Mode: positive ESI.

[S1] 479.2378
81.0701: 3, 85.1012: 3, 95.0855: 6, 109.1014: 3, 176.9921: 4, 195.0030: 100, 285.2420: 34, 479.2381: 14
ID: Small ions: 95.0855 C7H11+. No formula scored well. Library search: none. Elutes at 9.7 min.

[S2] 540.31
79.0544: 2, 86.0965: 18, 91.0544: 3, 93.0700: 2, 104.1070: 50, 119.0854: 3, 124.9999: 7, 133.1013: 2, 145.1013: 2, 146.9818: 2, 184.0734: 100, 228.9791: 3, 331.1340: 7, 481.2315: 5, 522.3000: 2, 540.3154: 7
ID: Small ions: 104.1070 C5H14NO+, 86.0965 C5H12N+. Commonly read as 104.1070 (choline), though other structures fit. No formula scored well. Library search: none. Elutes at 9.8 min.

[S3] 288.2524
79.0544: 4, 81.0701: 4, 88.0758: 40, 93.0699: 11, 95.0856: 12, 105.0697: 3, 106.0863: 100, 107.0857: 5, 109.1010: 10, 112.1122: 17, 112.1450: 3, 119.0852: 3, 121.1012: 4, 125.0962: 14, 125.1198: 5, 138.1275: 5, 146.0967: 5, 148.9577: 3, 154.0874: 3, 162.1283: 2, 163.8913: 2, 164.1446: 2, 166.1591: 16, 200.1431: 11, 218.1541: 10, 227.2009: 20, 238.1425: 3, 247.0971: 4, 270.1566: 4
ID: Small ions: 112.1122 C7H14N+, 106.0863 C4H12NO2+, 88.0758 C4H10NO+. No formula scored well. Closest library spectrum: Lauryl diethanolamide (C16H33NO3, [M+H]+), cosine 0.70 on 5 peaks; too weak to name it. Elutes at 9.7 min.

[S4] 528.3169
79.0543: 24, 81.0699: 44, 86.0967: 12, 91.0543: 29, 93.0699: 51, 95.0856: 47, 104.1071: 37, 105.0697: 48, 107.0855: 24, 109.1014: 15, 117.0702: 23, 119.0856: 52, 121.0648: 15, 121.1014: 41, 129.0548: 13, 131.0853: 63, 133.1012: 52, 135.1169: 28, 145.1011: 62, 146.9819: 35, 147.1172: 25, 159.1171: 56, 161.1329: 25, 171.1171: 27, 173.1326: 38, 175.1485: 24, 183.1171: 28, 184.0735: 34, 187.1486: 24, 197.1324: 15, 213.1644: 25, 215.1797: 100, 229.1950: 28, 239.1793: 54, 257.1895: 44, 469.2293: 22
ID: Small ions: 173.1326 C13H17+, 171.1171 C13H15+, 161.1329 C12H17+, 159.1171 C12H15+, 147.1172 C11H15+, 145.1011 C11H13+, 135.1169 C10H15+, 133.1012 C10H13+, 131.0853 C10H11+, 129.0548 C6H9O3+, 121.1014 C9H13+, 121.0648 C8H9O+, 119.0856 C9H11+, 117.0702 C9H9+, 109.1014 C8H13+, 107.0855 C8H11+, 105.0697 C8H9+, 104.1071 C5H14NO+, 95.0856 C7H11+, 93.0699 C7H9+, 91.0543 C7H7+, 86.0967 C5H12N+, 81.0699 C6H9+, 79.0543 C6H7+. Commonly read as 104.1071 (choline), 91.0543 (benzyl or tropylium), though other structures fit. No formula scored well. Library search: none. Elutes at 9.7 min.

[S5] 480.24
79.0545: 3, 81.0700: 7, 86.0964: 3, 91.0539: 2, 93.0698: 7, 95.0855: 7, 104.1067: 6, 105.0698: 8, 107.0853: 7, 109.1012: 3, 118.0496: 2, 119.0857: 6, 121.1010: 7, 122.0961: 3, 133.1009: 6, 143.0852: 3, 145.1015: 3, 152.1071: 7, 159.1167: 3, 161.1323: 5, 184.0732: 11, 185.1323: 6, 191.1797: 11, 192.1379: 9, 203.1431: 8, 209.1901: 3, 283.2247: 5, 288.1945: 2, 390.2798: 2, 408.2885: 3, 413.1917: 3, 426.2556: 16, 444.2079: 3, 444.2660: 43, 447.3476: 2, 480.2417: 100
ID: Best ion formula, uncertain: C20H41NaO9P+. What was isolated is the M+1 isotope of that ion. (p = 0.79). Elutes at 9.7 min.

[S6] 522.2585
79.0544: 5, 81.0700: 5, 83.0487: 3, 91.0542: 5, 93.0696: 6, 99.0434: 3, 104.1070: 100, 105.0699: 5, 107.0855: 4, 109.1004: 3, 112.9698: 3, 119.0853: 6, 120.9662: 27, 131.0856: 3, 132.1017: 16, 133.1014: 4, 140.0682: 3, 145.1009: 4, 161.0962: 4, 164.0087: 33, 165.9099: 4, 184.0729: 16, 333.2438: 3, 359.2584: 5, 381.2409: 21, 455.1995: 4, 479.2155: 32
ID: Small ions: 119.0853 C9H11+, 104.1070 C5H14NO+, 93.0696 C7H9+, 91.0542 C7H7+, 81.0700 C6H9+. Commonly read as 104.1070 (choline), though other structures fit. No formula scored well. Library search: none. Elutes at 9.7 min.

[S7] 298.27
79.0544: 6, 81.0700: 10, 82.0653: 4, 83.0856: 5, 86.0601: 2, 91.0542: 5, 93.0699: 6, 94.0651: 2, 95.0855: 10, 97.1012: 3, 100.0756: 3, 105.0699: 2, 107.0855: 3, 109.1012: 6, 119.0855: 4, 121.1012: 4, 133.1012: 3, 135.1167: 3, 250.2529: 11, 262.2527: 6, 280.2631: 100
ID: Small ions: 95.0855 C7H11+, 93.0699 C7H9+, 81.0700 C6H9+, 79.0544 C6H7+. No formula scored well. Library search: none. Elutes at 9.7 min.

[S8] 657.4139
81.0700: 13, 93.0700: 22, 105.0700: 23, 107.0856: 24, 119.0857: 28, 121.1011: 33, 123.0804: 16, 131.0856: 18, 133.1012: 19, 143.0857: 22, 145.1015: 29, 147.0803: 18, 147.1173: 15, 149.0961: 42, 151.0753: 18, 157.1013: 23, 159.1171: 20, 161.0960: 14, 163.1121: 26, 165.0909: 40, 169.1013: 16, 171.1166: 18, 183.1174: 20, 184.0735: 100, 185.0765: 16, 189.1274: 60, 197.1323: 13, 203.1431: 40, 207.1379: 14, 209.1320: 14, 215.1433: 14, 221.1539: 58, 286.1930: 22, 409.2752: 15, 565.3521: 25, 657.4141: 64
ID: Small ions: 171.1166 C13H15+, 169.1013 C13H13+, 163.1121 C11H15O+, 159.1171 C12H15+, 157.1013 C12H13+, 149.0961 C10H13O+, 147.1173 C11H15+, 145.1015 C11H13+, 143.0857 C11H11+, 133.1012 C10H13+, 131.0856 C10H11+, 123.0804 C8H11O+, 121.1011 C9H13+, 119.0857 C9H11+, 107.0856 C8H11+, 105.0700 C8H9+, 93.0700 C7H9+, 81.0700 C6H9+. No formula scored well. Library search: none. Elutes at 9.8 min.

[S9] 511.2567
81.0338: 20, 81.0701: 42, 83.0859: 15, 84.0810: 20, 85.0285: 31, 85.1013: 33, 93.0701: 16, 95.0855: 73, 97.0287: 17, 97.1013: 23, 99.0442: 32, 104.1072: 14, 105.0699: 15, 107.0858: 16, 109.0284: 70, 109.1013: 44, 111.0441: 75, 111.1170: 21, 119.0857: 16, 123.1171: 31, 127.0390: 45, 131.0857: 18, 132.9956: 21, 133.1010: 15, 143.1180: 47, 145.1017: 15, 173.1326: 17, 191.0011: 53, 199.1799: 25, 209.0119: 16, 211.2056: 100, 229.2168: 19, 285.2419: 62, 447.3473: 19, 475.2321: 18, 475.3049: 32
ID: Small ions: 173.1326 C13H17+, 145.1017 C11H13+, 143.1180 C7H15N2O+, 133.1010 C10H13+, 131.0857 C10H11+, 127.0390 C6H7O3+, 123.1171 C9H15+, 119.0857 C9H11+, 111.1170 C8H15+, 111.0441 C6H7O2+, 109.1013 C8H13+, 109.0284 C6H5O2+, 107.0858 C8H11+, 105.0699 C8H9+, 104.1072 C5H14NO+, 99.0442 C5H7O2+, 97.1013 C7H13+, 97.0287 C5H5O2+, 95.0855 C7H11+, 93.0701 C7H9+, 85.1013 C6H13+, 85.0285 C4H5O2+, 84.0810 C5H10N+, 83.0859 C6H11+, 81.0701 C6H9+, 81.0338 C5H5O+. Commonly read as 84.0810 (lysine or pipecolate immonium), though other structures fit. No formula scored well. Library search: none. Elutes at 9.7 min.

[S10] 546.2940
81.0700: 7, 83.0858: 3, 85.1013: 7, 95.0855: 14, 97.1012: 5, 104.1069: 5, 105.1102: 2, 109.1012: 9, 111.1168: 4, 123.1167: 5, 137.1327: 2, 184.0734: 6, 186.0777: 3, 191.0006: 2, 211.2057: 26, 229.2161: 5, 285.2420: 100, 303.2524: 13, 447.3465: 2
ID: Small ions: 123.1167 C9H15+, 109.1012 C8H13+, 95.0855 C7H11+, 85.1013 C6H13+, 81.0700 C6H9+. No formula scored well. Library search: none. Elutes at 9.7 min.

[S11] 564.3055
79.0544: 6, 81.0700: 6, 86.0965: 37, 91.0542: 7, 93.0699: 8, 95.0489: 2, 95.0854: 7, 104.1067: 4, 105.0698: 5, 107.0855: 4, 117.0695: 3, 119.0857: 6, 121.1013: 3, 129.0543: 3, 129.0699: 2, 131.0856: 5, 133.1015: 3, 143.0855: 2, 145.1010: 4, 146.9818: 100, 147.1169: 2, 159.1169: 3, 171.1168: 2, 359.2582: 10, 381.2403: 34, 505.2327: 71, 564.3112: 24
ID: Small ions: 119.0857 C9H11+, 95.0854 C7H11+, 93.0699 C7H9+, 91.0542 C7H7+, 86.0965 C5H12N+, 81.0700 C6H9+, 79.0544 C6H7+. No formula scored well. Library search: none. Elutes at 9.7 min.

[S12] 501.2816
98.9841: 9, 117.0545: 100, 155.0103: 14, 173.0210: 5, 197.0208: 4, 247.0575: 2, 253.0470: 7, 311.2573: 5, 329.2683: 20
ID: Small ions: 117.0545 C5H9O3+. No formula scored well. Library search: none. Elutes at 9.8 min.

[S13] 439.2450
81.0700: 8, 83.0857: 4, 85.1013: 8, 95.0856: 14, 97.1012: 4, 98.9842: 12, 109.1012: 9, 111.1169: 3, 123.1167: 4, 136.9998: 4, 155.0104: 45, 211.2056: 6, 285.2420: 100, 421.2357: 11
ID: Small ions: 109.1012 C8H13+, 95.0856 C7H11+, 85.1013 C6H13+, 81.0700 C6H9+. No formula scored well. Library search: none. Elutes at 9.7 min.

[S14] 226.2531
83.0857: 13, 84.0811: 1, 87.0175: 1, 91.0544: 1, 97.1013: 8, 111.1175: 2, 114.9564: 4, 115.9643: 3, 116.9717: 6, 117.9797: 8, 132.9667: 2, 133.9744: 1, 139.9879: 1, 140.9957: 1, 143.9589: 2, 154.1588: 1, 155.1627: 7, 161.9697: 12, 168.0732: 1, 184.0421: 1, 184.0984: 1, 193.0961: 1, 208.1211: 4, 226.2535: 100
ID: Small ions: 154.1588 C10H20N+, 111.1175 C8H15+, 97.1013 C7H13+, 84.0811 C5H10N+, 83.0857 C6H11+. No formula scored well. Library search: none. Elutes at 9.7 min.

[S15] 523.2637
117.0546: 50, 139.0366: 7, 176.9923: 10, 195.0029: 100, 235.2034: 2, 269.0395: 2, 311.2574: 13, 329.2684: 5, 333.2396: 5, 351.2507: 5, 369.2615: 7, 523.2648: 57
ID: Small ions: 117.0546 C5H9O3+. No formula scored well. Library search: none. Elutes at 9.8 min.

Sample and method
Source given for the study: environmental samples
Mass spectrometer: Q Exactive
Material: seawater dissolved organic matter
Latitude and longitude as deposited: 34.85 N, 121.56 W
Method: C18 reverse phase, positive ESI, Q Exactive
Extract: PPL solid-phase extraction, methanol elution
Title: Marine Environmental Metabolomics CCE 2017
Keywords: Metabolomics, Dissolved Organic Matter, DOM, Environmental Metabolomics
